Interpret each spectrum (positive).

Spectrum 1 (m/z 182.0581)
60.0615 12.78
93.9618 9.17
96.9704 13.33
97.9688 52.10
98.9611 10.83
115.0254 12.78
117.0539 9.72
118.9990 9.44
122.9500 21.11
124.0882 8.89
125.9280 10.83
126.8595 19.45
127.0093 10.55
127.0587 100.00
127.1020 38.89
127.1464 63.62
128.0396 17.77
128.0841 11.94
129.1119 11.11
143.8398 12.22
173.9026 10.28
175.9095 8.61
Tentative composition C7H13KNO2+. This ion alone may not settle the call. Much of the strong signal is not assigned to this ion. The spectrum may be mixed. Elutes at 31 s. CE 15.

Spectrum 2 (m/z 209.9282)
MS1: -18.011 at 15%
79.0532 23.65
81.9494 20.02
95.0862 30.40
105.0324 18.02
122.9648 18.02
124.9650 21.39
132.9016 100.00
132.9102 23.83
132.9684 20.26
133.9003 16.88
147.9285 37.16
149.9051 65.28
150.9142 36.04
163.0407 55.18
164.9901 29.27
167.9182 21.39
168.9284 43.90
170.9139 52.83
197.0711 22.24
Mass differences fit C2H2O to 167.9182. Elutes at 61 s. CE 15.

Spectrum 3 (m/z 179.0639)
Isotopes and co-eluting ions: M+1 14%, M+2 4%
77.0395 7.23 = C6H5+
95.9722 23.19
97.9326 9.12
97.9676 5.70
98.0969 8.75
98.9626 6.84
99.9359 14.45
107.0496 13.68
108.0048 7.83
109.0107 5.70 = C6H5S+
135.0125 43.55
135.9923 7.23
136.0216 100.00 = C7H6NS+
137.0101 7.60
137.0216 18.12
138.0181 6.00
163.0351 7.18
164.0402 44.48
172.9111 10.64
177.0470 6.46
179.0608 74.76
179.0659 51.95 = C9H11N2S+ precursor
Tentative composition C9H11N2S+. This spectrum alone may not be enough to confirm it. Elutes at 230 s. CE 15.
Possible structures for C9H10N2S [M+H]+ (probability): N,N-dimethyl-1,3-benzothiazol-2-amine, CN(C)c1nc2ccccc2s1: 0.35 | none of these: 0.65

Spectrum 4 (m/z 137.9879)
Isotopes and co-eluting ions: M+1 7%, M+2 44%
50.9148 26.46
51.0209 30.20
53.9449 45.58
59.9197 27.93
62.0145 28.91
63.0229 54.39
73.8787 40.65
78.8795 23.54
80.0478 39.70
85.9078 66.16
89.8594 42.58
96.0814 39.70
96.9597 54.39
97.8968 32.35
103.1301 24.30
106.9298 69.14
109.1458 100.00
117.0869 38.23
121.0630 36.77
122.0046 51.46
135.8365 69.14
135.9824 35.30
No confident match or formula. Elutes at 232 s. CE 15.

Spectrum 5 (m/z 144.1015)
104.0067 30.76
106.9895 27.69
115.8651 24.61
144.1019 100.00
Tentative composition C7H14NO2+. The spectrum may be mixed. Elutes at 210 s. CE 15.

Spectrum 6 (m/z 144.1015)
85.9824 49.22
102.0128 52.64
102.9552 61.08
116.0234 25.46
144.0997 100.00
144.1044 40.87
Tentative composition C7H14NO2+. Much of the strong signal is not assigned to this ion. The spectrum may be mixed. Elutes at 173 s. CE 15.

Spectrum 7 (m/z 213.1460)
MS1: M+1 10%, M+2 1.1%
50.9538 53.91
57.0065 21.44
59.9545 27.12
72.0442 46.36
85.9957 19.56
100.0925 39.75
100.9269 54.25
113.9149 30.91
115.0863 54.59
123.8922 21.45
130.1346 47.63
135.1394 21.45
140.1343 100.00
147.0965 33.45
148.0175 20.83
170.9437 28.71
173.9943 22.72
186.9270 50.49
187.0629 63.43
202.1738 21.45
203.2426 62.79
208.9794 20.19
Unassigned. Elutes at 413 s. CE 15.

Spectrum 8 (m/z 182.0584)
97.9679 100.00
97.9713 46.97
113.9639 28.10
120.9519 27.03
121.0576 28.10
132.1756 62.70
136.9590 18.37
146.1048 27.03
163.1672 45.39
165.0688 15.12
Tentative composition C7H13KNO2+. This ion alone may not settle the call. Much of the strong signal is not assigned to this ion. The spectrum may be mixed. Elutes at 104 s. CE 15.

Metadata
Mass spectrometer: Waters SYNAPT G2-S
